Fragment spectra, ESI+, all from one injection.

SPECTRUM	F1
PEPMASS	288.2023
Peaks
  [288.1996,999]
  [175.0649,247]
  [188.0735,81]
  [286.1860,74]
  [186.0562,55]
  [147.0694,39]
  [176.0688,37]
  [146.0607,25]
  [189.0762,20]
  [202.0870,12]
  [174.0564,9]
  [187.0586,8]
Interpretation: Reads as magnesium adduct ion (MgC14H29N2ONa+). (p = 0.58). RT = 4.8 min

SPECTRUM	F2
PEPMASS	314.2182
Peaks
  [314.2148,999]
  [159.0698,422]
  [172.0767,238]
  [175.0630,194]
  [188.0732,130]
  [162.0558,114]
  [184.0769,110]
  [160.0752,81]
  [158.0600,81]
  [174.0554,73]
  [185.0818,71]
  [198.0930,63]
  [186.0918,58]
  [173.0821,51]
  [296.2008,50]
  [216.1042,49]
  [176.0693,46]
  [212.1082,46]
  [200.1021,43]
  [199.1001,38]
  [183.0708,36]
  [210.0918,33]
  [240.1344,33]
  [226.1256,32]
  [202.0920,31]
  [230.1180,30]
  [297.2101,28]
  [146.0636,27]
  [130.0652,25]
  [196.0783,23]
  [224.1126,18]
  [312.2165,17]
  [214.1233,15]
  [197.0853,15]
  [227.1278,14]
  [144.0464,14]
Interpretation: Reads as calcium adduct ion (CaC17H33NNa+). (p = 0.66). RT = 4.8 min

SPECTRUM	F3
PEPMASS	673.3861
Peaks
  [673.3801,999] C32H58NaO13+ precursor
  [315.1057,375]
  [381.2641,344]
  [503.2454,199]
  [211.1316,91]
  [382.2699,90]
  [527.3125,84]
  [528.3230,76]
  [333.1167,70]
  [316.1171,69]
  [504.2517,68]
  [383.1996,56] C18H32NaO7+
  [399.2099,54]
  [378.2620,45]
  [357.1891,44]
  [409.1785,41] C19H30NaO8+
  [153.0571,38]
  [169.0465,38] C6H10NaO4+
  [502.9837,38]
  [303.3598,37]
  [331.1458,37]
  [212.1346,35]
  [505.2564,35] C22H42NaO11+
  [556.6920,35]
  [319.1470,31]
  [322.3319,31]
  [203.0295,30]
  [245.0329,30]
  [311.1022,30]
  [295.1563,29] C16H23O5+
  [309.1266,29]
  [163.0464,28]
  [349.0826,28]
  [485.2571,28] C21H41O12+
  [229.0778,27]
  [329.1422,27]
Interpretation: Ion formula probably C32H58NaO13+. A better scan would help confirm this. (p = 0.68). RT = 4.8 min.
Candidates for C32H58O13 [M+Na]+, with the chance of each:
Rha-Rha-C10-C10, CCCCCCCC(CC(=O)O)OC(=O)CC(CCCCCCC)OC1OC(C)C(O)C(O)C1OC1OC(C)C(O)C(O)C1O, p=25%
CC1OC(OC2C(OCCCCCCCCCC(=O)OCCCCCCCCCC(=O)O)OC(C)C(O)C2O)C(O)C(O)C1O, p=4%
CCCCCCCC(CC(=O)O)OC(=O)CC(CCCCCCC)OC1OC(C)C(O)C(OC2OC(C)C(O)C(O)C2O)C1O, p=3%
something else, p=68%

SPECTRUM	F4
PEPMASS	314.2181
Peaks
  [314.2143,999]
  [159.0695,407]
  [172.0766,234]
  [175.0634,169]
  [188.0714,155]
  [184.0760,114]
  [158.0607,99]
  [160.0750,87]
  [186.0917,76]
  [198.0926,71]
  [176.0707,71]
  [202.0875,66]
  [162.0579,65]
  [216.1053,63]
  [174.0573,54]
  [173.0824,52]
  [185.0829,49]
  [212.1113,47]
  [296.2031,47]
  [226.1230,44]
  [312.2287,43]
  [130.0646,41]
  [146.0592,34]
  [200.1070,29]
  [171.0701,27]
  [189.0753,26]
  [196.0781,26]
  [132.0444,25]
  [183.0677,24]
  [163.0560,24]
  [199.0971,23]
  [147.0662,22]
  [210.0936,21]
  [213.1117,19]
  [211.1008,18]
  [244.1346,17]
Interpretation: Reads as calcium adduct ion (CaC17H33NNa+). (p = 0.66). RT = 4.8 min

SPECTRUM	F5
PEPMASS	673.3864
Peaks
  [673.3802,999] C32H58NaO13+ precursor
  [381.2575,946] C20H38NaO5+
  [315.1079,642]
  [527.3184,422] C26H48NaO9+
  [503.2517,355]
  [528.3305,134]
  [382.2758,129]
  [169.0482,100]
  [211.1299,74] C10H20NaO3+
  [409.0822,72]
  [409.1719,72]
  [383.2624,67]
  [319.1356,65]
  [357.1961,60]
  [149.0131,58]
  [333.1166,58]
  [504.2199,58]
  [203.0251,56]
  [670.8643,54]
  [329.1191,52]
  [658.2794,52]
  [160.0730,51]
  [230.0822,49]
  [161.1312,45]
  [421.2322,45]
  [279.1611,42] C16H23O4+
  [404.0640,42]
  [485.2491,42]
  [224.0600,40]
  [187.0412,36]
  [171.0617,34]
  [320.1955,34]
  [316.1201,31]
Interpretation: Tentatively Rha-Rha-C10-C10, CCCCCCCC(CC(=O)O)OC(=O)CC(CCCCCCC)OC1OC(C)C(O)C(O)C1OC1OC(C)C(O)C(O)C1O or a related isomer (C32H58O13, [M+Na]+). A better scan would help confirm this. (p = 0.58). RT = 4.8 min.
Candidates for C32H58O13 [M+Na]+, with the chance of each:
Rha-Rha-C10-C10, CCCCCCCC(CC(=O)O)OC(=O)CC(CCCCCCC)OC1OC(C)C(O)C(O)C1OC1OC(C)C(O)C(O)C1O, p=58%
CCCCCCCC(CC(=O)O)OC(=O)CC(CCCCCCC)OC1OC(C)C(O)C(OC2OC(C)C(O)C(O)C2O)C1O, p=4%
CCCCCCCC(CC(=O)O)OC(=O)CC(CCCCCCC)OC1(OC2OC(C)C(O)C(O)C2O)COC(C)C(O)C1O, p=4%
CCCCCC(C)C(CC(=O)O)OC(=O)CC(OC1OC(C)C(O)C(O)C1OC1OC(C)C(O)C(O)C1O)C(C)CCCCC, p=3%
something else, p=31%

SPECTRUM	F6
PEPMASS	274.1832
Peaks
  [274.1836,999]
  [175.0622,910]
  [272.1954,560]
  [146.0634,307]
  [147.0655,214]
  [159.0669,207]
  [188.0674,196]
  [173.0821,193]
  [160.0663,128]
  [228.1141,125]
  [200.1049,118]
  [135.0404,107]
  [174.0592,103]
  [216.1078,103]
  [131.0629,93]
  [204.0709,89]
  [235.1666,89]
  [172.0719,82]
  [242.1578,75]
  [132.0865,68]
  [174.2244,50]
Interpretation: Ion formula probably C17H24NO2+. A better scan would help confirm this. RT = 4.9 min

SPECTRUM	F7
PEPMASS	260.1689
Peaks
  [260.1671,999] C16H22NO2+ precursor
  [175.0643,558]
  [146.0603,112] C9H8NO+
  [186.0593,77]
  [176.0693,65]
  [188.0805,61]
  [148.0729,45]
  [258.1577,42]
  [147.0629,39]
  [174.0542,24] C10H8NO2+ loss of C6H14
  [189.0782,22]
  [104.0386,21]
  [216.9278,21]
Interpretation: Likely formula C16H21NO2 ([M+H]+, ion C16H22NO2+). (p = 0.75). RT = 4.9 min.
Candidates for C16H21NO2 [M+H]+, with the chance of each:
2-heptyl-3-hydroxy-4(1H)-Quinolone, CCCCCCCc1nc2ccccc2c(O)c1O, p=24%
something else, p=76%

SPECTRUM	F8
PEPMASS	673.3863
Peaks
  [315.1043,999]
  [381.2632,939]
  [673.3766,768] C32H58NaO13+ precursor
  [503.2461,290]
  [527.3162,242] C26H48NaO9+
  [382.2600,239]
  [316.1048,123]
  [211.1357,111]
  [357.1882,105]
  [391.1631,83] C17H27O10+
  [263.0421,76] C9H11O9+
  [504.2503,76]
  [528.3114,70]
  [273.3339,59]
  [627.0938,56]
  [229.0677,55] C8H14NaO6+
  [245.1023,55]
  [179.1411,53]
  [287.1834,53]
  [333.1077,52]
  [561.3024,52]
  [186.0484,48]
  [129.0565,47] C6H9O3+
  [171.1364,47] C10H19O2+
  [383.2742,47] C20H40NaO5+
  [130.0649,45]
  [502.1940,44]
  [286.2445,42]
  [313.1173,42]
  [483.4740,41]
  [213.0822,39]
  [305.1270,39]
  [529.3483,39]
  [239.0923,37]
  [329.1185,37]
  [471.1086,37]
Interpretation: Ion formula probably C32H58NaO13+. A better scan would help confirm this. (p = 0.68). RT = 4.9 min.
Candidates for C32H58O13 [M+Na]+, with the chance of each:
Rha-Rha-C10-C10, CCCCCCCC(CC(=O)O)OC(=O)CC(CCCCCCC)OC1OC(C)C(O)C(O)C1OC1OC(C)C(O)C(O)C1O, p=24%
CCCCCCCC(CC(=O)O)OC(=O)CC(CCCCCCC)OC1OC(C)C(O)C(OC2OC(C)C(O)C(O)C2O)C1O, p=7%
CCCCCCCC(CC(=O)O)OC(=O)CC(CCCCCCC)OC1(OC2OC(C)C(O)C(O)C2O)COC(C)C(O)C1O, p=6%
CCCCCC(C)C(CC(=O)O)OC(=O)CC(OC1OC(C)C(O)C(O)C1OC1OC(C)C(O)C(O)C1O)C(C)CCCCC, p=4%
something else, p=59%

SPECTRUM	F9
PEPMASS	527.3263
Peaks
  [381.2610,999] C20H38NaO5+
  [357.1927,773] C18H29O7+
  [211.1310,554]
  [212.1342,150]
  [382.2584,150]
  [162.0546,115]
  [360.1485,115]
  [379.2289,111] C18H35O8+
  [274.1565,99]
  [427.1917,99] C19H32NaO9+
  [260.1657,92]
  [174.1346,89]
  [287.1187,86]
  [116.9921,83]
  [233.1082,83]
  [286.1043,83]
  [404.2042,83]
  [241.2358,80]
  [329.1763,80]
  [339.1735,80]
  [398.2036,80]
  [223.1161,76] C9H19O6+
  [286.1749,76]
  [322.1483,76]
  [331.1452,76]
  [349.1892,76] C16H29O8+
  [510.4121,76]
  [229.1546,67] C14H22NaO+
  [251.1364,67]
  [169.0499,64] C8H9O4+
  [259.1489,64]
  [314.2010,64]
  [452.2505,64]
Interpretation: Tentatively Rha-C10-C10, CCCCCCCC(CC(=O)O)OC(=O)CC(CCCCCCC)OC1OC(C)C(O)C(O)C1O or a related isomer (C26H48O9, [M+Na]+). A better scan would help confirm this. (p = 0.60). RT = 4.9 min.
Candidates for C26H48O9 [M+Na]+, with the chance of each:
Rha-C10-C10, CCCCCCCC(CC(=O)O)OC(=O)CC(CCCCCCC)OC1OC(C)C(O)C(O)C1O, p=60%
CCCCCCCCC(OC(=O)CC(CCCCCCC)OC1OC(C)C(O)C(O)C1O)C(=O)O, p=3%
something else, p=37%

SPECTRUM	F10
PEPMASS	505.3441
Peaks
  [153.1278,999] C10H17O+
  [135.1195,280]
  [171.1389,263] C10H19O2+
  [107.0837,158] C8H11+
  [154.1312,93]
  [385.1979,67]
  [459.2584,67]
  [109.1048,62]
  [87.0768,59]
  [172.1385,59]
  [275.0754,52] C11H15O8+
  [121.0670,49]
  [136.1195,49]
  [69.0684,46] C5H9+
  [97.0729,46]
  [170.1456,46]
  [173.0177,44]
  [111.1106,43]
  [155.1357,43]
  [156.1376,41]
  [260.1657,41]
  [218.1209,38]
  [277.1620,35]
Interpretation: Ion formula probably C26H49O9+. A better scan would help confirm this. (p = 0.64). RT = 4.9 min.
Candidates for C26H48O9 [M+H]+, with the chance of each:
Rha-C10-C10, CCCCCCCC(CC(=O)O)OC(=O)CC(CCCCCCC)OC1OC(C)C(O)C(O)C1O, p=30%
something else, p=70%

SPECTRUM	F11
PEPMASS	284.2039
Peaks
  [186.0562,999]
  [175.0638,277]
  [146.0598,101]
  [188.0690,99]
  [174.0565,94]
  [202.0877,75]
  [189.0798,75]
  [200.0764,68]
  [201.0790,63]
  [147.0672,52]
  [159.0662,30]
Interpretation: Ion formula probably C19H26NO+. A better scan would help confirm this. Much of the strong signal is not assigned to this ion. RT = 4.9 min

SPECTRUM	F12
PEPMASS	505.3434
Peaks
  [153.1286,999] C10H17O+
  [171.1373,373] C10H19O2+
  [135.1181,284] C10H15+
  [172.1399,131]
  [154.1343,58]
  [111.1179,56] C8H15+
  [160.0726,52]
  [83.0814,48]
  [244.1749,42]
  [97.0665,36]
  [316.2264,35]
Interpretation: Likely Rha-C10-C10, CCCCCCCC(CC(=O)O)OC(=O)CC(CCCCCCC)OC1OC(C)C(O)C(O)C1O or a close isomer (C26H48O9, [M+H]+). Likely class: Fatty Acyls. (p = 0.78). RT = 4.9 min.
Candidates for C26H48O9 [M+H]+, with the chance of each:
Rha-C10-C10, CCCCCCCC(CC(=O)O)OC(=O)CC(CCCCCCC)OC1OC(C)C(O)C(O)C1O, p=78%
something else, p=22%

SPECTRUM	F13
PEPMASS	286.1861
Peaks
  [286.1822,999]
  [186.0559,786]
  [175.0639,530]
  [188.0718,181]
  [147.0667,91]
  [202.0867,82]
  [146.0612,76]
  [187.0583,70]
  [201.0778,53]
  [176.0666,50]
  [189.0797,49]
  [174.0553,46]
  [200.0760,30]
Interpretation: Reads as calcium adduct ion (CaC15H29NNa+). (p = 0.79). RT = 4.9 min

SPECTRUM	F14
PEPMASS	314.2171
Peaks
  [314.2138,999] C20H28NO2+ precursor
  [175.0637,332]
  [159.0684,320]
  [188.0714,172] C11H10NO2+
  [312.2277,110]
  [162.0552,103] C9H8NO2+
  [146.0618,94] C9H8NO+
  [172.0766,82] C11H10NO+
  [174.0549,80] C10H8NO2+
  [198.0926,66] C13H12NO+
  [184.0792,63]
  [202.0888,59]
  [186.0904,54] C12H12NO+
  [189.0721,53]
  [147.0638,52]
  [160.0767,49] C10H10NO+
  [176.0654,45]
  [158.0614,40] C10H8NO+
  [227.0943,34]
  [217.1028,34]
  [296.2010,34] C20H26NO+ loss of H2O
  [173.0803,31]
  [214.0989,24]
  [216.1041,24] C13H14NO2+ loss of C7H14
  [212.1062,21] C14H14NO+
  [225.1007,21]
  [185.0843,21]
  [183.0688,20]
  [196.0815,20]
  [210.0905,20]
  [230.1144,18]
  [170.0756,17]
  [296.3285,17]
  [168.0733,17]
  [246.1079,16]
  [244.1252,15]
Interpretation: Ion formula probably C20H28NO2+. (p = 0.74). RT = 4.9 min.
Candidates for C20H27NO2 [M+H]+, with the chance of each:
1-hydroxy-2-[(Z)-undec-4-enyl]quinolin-4-one, CCCCCCC=CCCCc1cc(=O)c2ccccc2n1O, p=7%
1-methoxy-3-methyl-2-[(E)-non-2-enyl]quinolin-4-one, CCCCCCC=CCc1c(C)c(=O)c2ccccc2n1OC, p=5%
something else, p=88%

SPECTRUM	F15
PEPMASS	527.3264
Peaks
  [381.2579,999] C20H38NaO5+
  [211.1348,807] C12H19O3+
  [357.1864,702]
  [382.2573,383]
  [212.1318,184]
  [509.5914,113]
  [169.0427,108]
  [358.1931,108]
  [229.1545,105] C14H22NaO+
  [187.0542,89]
  [287.1185,89]
  [337.2041,86]
  [348.1416,86]
  [359.1707,86]
  [244.1252,84]
  [89.0506,78]
  [307.0785,70]
  [329.1646,67]
  [333.2944,67]
  [371.1420,67]
  [397.2374,67]
  [218.1078,65]
  [309.1595,65]
  [314.1783,65]
  [245.1022,62]
  [263.1350,62]
  [258.1646,59]
  [363.2517,59] C20H36NaO4+
  [391.1628,57]
  [168.0733,54]
  [235.1661,54] C13H24NaO2+
  [427.1915,54] C19H32NaO9+
Interpretation: Tentatively Rha-C10-C10, CCCCCCCC(CC(=O)O)OC(=O)CC(CCCCCCC)OC1OC(C)C(O)C(O)C1O or a related isomer (C26H48O9, [M+Na]+). A better scan would help confirm this. (p = 0.62). RT = 5.0 min.
Candidates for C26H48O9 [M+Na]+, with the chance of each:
Rha-C10-C10, CCCCCCCC(CC(=O)O)OC(=O)CC(CCCCCCC)OC1OC(C)C(O)C(O)C1O, p=47%
something else, p=53%

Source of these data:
Sample origin: Pseudomonas aeruginosa
Mass spectrometer: microTOF LC
Preparation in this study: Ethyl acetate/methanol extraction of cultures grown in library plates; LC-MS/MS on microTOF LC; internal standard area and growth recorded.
Extract: ethyl acetate/methanol
Genotype: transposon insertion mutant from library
Strain: PA14
Project: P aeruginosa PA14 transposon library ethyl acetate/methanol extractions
Tags: proteomics
